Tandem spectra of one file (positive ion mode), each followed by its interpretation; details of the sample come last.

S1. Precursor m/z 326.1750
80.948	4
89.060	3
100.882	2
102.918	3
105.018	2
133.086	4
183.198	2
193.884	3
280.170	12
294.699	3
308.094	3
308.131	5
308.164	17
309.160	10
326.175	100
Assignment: Ion formula probably C20H24NO3+. tR 2.6 min.

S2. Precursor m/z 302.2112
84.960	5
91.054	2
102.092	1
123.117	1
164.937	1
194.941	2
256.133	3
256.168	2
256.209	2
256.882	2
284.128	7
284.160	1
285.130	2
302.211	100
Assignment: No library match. No confident formula. Low-mass fragments fit 123.117 C9H15+, 102.092 C5H12NO+, 91.054 C7H7+. tR 2.5 min.

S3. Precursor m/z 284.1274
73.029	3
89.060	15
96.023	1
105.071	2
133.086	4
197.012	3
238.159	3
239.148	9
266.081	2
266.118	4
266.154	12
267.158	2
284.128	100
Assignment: Ion formula probably C17H18NO3+. The call may need more than this one scan. tR 2.6 min.

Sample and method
Source given for the study: environmental samples
MS platform: Q Exactive
Preparation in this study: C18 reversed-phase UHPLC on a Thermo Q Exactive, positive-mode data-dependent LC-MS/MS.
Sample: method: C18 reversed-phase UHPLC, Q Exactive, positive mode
Data set: EMP 500 Metabolomics
Tags: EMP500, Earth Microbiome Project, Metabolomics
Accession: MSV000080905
